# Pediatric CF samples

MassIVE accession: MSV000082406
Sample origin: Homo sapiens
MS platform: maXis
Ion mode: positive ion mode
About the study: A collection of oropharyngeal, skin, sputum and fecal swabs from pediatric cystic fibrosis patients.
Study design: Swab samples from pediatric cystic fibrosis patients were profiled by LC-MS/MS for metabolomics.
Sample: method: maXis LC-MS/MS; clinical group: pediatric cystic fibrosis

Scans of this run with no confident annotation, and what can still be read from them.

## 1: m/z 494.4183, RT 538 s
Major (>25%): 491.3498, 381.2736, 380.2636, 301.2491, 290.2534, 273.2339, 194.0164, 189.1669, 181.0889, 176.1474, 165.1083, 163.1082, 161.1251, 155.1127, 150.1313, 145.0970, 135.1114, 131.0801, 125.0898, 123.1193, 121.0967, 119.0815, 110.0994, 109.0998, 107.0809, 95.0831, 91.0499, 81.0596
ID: Ion formula probably C30H56NO4+. Much of the strong signal is not assigned to this ion.

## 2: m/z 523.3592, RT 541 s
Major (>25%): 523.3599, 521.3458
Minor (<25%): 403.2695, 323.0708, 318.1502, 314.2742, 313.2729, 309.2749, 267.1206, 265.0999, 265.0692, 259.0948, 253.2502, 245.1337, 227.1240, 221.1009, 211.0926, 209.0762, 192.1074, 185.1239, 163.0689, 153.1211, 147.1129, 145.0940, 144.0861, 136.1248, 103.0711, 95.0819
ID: Ion formula probably C28H52NaO7+. This scan alone may not settle the call.

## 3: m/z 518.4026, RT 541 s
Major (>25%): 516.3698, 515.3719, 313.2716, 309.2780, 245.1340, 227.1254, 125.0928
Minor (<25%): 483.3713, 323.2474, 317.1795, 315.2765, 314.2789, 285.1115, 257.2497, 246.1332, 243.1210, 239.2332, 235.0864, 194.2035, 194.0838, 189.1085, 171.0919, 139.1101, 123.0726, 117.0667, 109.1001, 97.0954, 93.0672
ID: Ion formula probably C28H56NO7+. Much of the strong signal is not assigned to this ion.

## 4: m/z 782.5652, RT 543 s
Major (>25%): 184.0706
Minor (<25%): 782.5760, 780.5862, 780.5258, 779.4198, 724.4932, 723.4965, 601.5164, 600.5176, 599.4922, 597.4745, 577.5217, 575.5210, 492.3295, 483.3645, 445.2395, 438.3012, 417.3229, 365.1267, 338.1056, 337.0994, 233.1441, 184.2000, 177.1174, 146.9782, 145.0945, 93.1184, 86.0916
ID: Ion formula probably C44H81NO8P+.

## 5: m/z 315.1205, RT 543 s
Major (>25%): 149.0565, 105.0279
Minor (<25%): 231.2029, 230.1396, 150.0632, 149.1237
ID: Composition C18H19O5+; not identified further. This scan alone may not settle the call. Much of the strong signal is not assigned to this ion.

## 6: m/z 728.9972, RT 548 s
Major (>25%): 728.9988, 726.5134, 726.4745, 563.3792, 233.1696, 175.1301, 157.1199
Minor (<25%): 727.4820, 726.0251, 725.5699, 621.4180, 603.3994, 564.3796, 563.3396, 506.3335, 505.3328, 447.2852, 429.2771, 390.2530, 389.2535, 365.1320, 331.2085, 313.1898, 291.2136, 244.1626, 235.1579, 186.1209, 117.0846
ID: No annotation.

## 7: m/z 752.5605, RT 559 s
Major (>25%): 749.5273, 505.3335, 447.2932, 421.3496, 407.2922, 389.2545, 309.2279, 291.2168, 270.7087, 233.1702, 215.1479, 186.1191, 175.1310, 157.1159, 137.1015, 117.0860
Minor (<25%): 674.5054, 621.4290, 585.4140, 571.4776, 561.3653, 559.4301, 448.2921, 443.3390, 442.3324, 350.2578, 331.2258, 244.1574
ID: Ion formula probably C43H79NO7P+. This scan alone may not settle the call.

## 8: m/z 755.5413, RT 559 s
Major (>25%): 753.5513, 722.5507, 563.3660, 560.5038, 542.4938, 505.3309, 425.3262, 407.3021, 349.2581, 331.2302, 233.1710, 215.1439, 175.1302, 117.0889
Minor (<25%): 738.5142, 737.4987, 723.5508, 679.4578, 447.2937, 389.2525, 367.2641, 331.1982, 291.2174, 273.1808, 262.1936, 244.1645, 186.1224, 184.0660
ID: Precursor loses NH3 to 738.5142.

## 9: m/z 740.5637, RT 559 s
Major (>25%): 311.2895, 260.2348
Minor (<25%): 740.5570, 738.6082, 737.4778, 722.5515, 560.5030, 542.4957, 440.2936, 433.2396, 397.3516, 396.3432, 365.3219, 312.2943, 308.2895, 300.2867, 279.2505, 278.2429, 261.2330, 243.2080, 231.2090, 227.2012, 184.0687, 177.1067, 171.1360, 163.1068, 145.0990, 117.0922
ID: Ion formula probably C42H78NO9+. This scan alone may not settle the call. Much of the strong signal is not assigned to this ion.

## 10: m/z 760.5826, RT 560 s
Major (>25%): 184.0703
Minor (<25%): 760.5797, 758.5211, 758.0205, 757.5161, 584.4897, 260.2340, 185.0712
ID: Composition C42H83NO8P+; not identified further.

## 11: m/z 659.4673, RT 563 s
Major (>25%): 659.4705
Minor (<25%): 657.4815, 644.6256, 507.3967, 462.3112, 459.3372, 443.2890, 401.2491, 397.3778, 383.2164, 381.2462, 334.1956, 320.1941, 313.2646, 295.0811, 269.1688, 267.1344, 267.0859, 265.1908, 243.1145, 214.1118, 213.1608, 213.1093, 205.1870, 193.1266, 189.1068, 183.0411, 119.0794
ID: Ion formula probably C34H68NaO10+. Another ion of the same compound would help confirm this.

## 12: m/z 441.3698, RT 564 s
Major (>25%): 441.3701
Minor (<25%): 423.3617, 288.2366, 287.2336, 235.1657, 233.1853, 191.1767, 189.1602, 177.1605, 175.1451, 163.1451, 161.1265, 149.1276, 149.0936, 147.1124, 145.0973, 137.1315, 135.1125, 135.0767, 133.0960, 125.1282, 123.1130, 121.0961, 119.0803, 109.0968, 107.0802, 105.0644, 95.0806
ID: Ion formula probably C30H49O2+.

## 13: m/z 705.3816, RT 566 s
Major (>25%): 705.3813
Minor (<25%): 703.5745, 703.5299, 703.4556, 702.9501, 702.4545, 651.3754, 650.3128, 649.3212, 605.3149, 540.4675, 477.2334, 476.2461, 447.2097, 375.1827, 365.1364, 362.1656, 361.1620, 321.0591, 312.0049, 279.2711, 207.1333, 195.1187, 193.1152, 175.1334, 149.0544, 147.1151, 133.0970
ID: Ion formula probably C36H58NaO12+. This scan alone may not settle the call.

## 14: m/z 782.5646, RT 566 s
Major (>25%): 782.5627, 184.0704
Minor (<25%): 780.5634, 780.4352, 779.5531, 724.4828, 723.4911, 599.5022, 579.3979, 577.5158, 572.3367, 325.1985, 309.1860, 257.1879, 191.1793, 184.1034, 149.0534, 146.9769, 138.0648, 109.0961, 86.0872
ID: Ion formula probably C44H81NO8P+. This scan alone may not settle the call.

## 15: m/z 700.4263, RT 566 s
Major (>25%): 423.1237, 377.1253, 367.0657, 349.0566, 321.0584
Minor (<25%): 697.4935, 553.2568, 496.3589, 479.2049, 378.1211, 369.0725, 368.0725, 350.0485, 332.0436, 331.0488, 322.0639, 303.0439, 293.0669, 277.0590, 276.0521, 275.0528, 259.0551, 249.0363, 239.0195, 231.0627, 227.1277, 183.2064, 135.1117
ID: Ion formula probably C36H62NO12+. This scan alone may not settle the call. Estimated probability 0.73.
Fragment ions: 377.1253 = C22H19NO5+• | 368.0725 = C16H16O10+• | 367.0657 = C16H15O10+ | 350.0485 = C15H12NO9+ | 321.0584 = C15H13O8+ | 293.0669 = C17H11NO4+• | 275.0528 = C14H11O6+ | 227.1277 = C12H19O4+
